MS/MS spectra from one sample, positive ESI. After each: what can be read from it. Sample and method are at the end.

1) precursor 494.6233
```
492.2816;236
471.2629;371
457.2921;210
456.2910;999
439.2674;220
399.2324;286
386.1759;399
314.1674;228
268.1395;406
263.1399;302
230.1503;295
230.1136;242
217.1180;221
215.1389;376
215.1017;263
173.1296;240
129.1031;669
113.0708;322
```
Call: By mass alone: 113.0708 C5H9N2O+. Retention time: 3.0 min.

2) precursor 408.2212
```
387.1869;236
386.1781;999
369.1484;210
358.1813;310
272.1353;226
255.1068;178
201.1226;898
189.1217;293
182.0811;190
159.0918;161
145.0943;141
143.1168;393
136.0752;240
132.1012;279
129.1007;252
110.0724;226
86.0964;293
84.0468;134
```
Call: By mass alone: 136.0752 C8H10NO+, 86.0964 C5H12N+. Often a marker: 136.0752 (tyrosine immonium), 86.0964 (leucine or isoleucine immonium); isomers are possible. Retention time: 3.0 min.

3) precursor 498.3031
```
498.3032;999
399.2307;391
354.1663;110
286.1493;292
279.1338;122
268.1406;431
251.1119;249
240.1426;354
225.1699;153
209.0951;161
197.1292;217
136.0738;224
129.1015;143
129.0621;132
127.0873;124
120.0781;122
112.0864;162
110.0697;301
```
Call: C22H40N7O6+; most likely C22H39N7O6 as [M+H]+. No structure assigned. This scan alone may not settle the call. (p = 0.90). Retention time: 3.1 min.
Ranked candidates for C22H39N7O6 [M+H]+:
CC(C)CC(NC(=O)C(CCCNC(=N)N)NC(=O)C1CCC(=O)N1)C(=O)NC(C(=O)O)C(C)C (in silico), p=10%
CCC(C)C(NC(=O)C(CCCNC(=N)N)NC(=O)C1CCC(=O)N1)C(=O)NC(C(=O)O)C(C)C (in silico), p=4%
something else, p=86%

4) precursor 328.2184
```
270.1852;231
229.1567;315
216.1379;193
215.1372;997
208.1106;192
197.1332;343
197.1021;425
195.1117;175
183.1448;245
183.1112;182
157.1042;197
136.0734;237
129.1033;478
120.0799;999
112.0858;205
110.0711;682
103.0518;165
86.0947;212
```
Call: By mass alone: 120.0799 C8H10N+, 112.0858 C5H10N3+. Often a marker: 120.0799 (phenylalanine immonium); isomers are possible. Retention time: 3.1 min.

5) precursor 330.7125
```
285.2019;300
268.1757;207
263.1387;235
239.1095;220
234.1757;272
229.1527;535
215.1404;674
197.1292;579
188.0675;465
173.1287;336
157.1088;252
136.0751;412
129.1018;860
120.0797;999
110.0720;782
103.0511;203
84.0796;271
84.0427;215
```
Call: By mass alone: 129.1018 C6H13N2O+, 120.0797 C8H10N+. Often a marker: 120.0797 (phenylalanine immonium); isomers are possible. Retention time: 3.1 min.

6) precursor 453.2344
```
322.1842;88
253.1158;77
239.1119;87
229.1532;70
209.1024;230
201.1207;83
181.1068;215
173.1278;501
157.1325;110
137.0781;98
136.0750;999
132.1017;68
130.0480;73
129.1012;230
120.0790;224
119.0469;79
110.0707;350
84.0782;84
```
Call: Tentatively CC(C)CC(NC(=O)C(N)CO)C(=O)NC(Cc1ccc(O)cc1)C(=O)NC(C)C(=O)O or a related isomer (C21H32N4O7, [M+H]+). (p = 0.52). Retention time: 3.1 min.
Ranked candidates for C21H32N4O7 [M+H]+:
CC(C)CC(NC(=O)C(N)CO)C(=O)NC(Cc1ccc(O)cc1)C(=O)NC(C)C(=O)O, p=15%
CCC(C)C(NC(=O)C(N)CO)C(=O)NC(Cc1ccc(O)cc1)C(=O)NC(C)C(=O)O (in silico), p=4%
something else, p=81%

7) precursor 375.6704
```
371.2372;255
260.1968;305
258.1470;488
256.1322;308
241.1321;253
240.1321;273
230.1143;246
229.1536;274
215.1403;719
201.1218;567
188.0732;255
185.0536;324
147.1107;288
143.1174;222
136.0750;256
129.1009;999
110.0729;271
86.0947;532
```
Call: By mass alone: 143.1174 C7H15N2O+, 136.0750 C8H10NO+. Often a marker: 136.0750 (tyrosine immonium); isomers are possible. Retention time: 3.1 min.

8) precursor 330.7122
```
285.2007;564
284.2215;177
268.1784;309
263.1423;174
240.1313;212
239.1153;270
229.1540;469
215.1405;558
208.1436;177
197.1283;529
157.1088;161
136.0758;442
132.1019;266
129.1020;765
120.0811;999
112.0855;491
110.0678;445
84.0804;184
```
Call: By mass alone: 129.1020 C6H13N2O+, 84.0804 C5H10N+. Often a marker: 84.0804 (lysine or pipecolate immonium); isomers are possible. Retention time: 3.1 min.

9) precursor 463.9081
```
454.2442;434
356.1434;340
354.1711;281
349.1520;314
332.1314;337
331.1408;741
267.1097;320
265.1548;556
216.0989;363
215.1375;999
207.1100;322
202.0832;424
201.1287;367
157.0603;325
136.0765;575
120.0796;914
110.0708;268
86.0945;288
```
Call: By mass alone: 157.0603 C6H9N2O3+, 120.0796 C8H10N+, 110.0708 C5H8N3+. Often a marker: 120.0796 (phenylalanine immonium), 110.0708 (histidine immonium); isomers are possible. Retention time: 3.1 min.

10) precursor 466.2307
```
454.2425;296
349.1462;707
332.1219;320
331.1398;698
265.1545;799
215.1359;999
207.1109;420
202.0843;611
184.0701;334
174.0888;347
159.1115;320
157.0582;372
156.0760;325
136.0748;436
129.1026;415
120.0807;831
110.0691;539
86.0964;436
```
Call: By mass alone: 156.0760 C6H10N3O2+, 120.0807 C8H10N+, 86.0964 C5H12N+. Often a marker: 120.0807 (phenylalanine immonium), 86.0964 (leucine or isoleucine immonium); isomers are possible. Retention time: 3.1 min.

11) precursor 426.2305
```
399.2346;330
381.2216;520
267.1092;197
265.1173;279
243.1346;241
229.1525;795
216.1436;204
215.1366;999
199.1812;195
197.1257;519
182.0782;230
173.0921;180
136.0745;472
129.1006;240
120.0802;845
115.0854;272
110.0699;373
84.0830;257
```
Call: By mass alone: 120.0802 C8H10N+, 115.0854 C5H11N2O+. Often a marker: 120.0802 (phenylalanine immonium); isomers are possible. Retention time: 3.1 min.

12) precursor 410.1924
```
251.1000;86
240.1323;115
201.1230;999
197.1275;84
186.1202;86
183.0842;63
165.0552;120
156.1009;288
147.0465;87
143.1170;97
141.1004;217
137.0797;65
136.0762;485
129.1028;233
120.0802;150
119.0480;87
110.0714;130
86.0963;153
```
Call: Tentatively Leu-Asp-Tyr, CC(C)CC(N)C(=O)NC(CC(=O)O)C(=O)NC(Cc1ccc(O)cc1)C(=O)O or a related isomer (C19H27N3O7, [M+H]+). Class: Polypeptides. (p = 0.51). Retention time: 3.2 min.

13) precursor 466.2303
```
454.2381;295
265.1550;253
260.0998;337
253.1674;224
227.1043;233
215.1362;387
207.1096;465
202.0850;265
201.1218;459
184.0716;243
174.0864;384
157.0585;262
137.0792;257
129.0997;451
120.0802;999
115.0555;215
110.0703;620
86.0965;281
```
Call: C21H32N5O7+; most likely C21H31N5O7 as [M+H]+. No structure assigned. This scan alone may not settle the call. (p = 0.85). Retention time: 3.2 min.
Ranked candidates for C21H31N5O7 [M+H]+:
CC(C)C(NC(=O)C(Cc1ccccc1)NC(=O)C(CO)NC(=O)C(N)CC(N)=O)C(=O)O (in silico), p=12%
something else, p=88%

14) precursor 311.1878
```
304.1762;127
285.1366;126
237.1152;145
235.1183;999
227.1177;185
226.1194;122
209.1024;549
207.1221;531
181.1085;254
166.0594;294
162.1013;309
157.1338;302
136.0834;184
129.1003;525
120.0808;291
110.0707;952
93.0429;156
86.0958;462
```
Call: By mass alone: 162.1013 C9H12N3+, 110.0707 C5H8N3+, 86.0958 C5H12N+. Often a marker: 110.0707 (histidine immonium), 86.0958 (leucine or isoleucine immonium); isomers are possible. Retention time: 3.2 min.

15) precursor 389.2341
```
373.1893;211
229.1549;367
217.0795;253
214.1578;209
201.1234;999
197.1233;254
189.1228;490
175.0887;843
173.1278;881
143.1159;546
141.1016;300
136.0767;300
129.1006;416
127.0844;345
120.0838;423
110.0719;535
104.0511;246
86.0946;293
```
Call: By mass alone: 173.1278 C8H17N2O2+, 141.1016 C7H13N2O+. Retention time: 3.2 min.

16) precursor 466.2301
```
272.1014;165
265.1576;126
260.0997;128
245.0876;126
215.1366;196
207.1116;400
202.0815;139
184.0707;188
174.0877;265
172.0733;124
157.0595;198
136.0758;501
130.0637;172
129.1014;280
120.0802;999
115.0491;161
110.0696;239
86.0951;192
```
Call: C21H32N5O7+; most likely C21H31N5O7 as [M+H]+. No structure assigned. (p = 0.86). Retention time: 3.2 min.
Ranked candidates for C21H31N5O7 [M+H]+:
CC(C)C(NC(=O)C(Cc1ccccc1)NC(=O)C(CO)NC(=O)C(N)CC(N)=O)C(=O)O (in silico), p=15%
something else, p=85%

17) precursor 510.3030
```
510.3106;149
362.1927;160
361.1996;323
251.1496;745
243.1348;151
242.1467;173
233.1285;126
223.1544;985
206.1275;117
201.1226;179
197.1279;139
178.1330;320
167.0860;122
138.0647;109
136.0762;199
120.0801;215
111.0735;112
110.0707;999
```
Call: C23H40N7O6+; most likely C23H39N7O6 as [M+H]+. No structure assigned. (p = 0.85). Retention time: 3.2 min.

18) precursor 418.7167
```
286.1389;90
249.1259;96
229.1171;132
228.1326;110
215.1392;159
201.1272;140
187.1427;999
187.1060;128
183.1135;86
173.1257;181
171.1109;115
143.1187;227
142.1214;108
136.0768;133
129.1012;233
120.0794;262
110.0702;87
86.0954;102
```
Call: By mass alone: 110.0702 C5H8N3+, 86.0954 C5H12N+. Retention time: 3.2 min.

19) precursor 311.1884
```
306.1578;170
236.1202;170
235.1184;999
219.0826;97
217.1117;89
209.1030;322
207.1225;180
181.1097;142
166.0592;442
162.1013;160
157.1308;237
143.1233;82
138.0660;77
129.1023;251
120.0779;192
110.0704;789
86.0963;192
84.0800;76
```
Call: By mass alone: 129.1023 C6H13N2O+, 110.0704 C5H8N3+, 86.0963 C5H12N+. Often a marker: 110.0704 (histidine immonium), 86.0963 (leucine or isoleucine immonium); isomers are possible. Retention time: 3.2 min.

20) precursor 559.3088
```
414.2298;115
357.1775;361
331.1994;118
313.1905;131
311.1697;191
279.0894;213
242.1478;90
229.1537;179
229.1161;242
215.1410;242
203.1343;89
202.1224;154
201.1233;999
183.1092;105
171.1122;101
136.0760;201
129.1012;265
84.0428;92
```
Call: Best ion formula, uncertain: C24H43N6O9+. This scan alone may not settle the call. (p = 0.66). Retention time: 3.2 min.

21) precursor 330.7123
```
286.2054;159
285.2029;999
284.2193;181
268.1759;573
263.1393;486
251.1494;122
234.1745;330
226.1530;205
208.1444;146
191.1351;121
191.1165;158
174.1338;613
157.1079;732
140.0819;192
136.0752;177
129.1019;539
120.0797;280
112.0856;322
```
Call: By mass alone: 129.1019 C6H13N2O+, 120.0797 C8H10N+. Often a marker: 120.0797 (phenylalanine immonium); isomers are possible. Retention time: 3.2 min.

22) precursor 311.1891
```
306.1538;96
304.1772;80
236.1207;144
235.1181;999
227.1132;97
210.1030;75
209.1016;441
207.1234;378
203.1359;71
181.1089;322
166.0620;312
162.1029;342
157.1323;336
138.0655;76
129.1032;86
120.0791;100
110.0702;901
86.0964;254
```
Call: By mass alone: 138.0655 C6H8N3O+, 110.0702 C5H8N3+, 86.0964 C5H12N+. Often a marker: 110.0702 (histidine immonium), 86.0964 (leucine or isoleucine immonium); isomers are possible. Retention time: 3.3 min.

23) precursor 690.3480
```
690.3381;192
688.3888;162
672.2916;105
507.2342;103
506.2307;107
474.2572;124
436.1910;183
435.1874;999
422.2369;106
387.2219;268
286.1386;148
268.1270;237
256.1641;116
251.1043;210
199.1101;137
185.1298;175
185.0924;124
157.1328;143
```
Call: By mass alone: 157.1328 C8H17N2O+. Retention time: 3.3 min.

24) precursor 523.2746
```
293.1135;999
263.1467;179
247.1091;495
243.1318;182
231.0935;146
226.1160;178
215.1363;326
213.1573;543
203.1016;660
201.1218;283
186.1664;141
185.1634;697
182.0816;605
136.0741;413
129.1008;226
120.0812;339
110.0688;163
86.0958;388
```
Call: C25H39N4O8+; most likely C25H38N4O8 as [M+H]+. No structure assigned. Class: Polypeptides. (p = 0.94). Retention time: 3.3 min.

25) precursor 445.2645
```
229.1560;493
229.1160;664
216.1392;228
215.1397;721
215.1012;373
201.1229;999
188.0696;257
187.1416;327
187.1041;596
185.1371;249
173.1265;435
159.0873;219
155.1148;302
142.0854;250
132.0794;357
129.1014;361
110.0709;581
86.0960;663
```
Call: Best ion formula, uncertain: C20H37N4O7+. (p = 0.59). Retention time: 3.3 min.

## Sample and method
Organism or sample type: Homo sapiens
MS platform: maXis
Extract: ethyl acetate and methanol
Clinical group: cystic fibrosis
Method: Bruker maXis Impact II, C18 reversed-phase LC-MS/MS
Material: sputum
Project: Longitudinal CF Sputum Samples
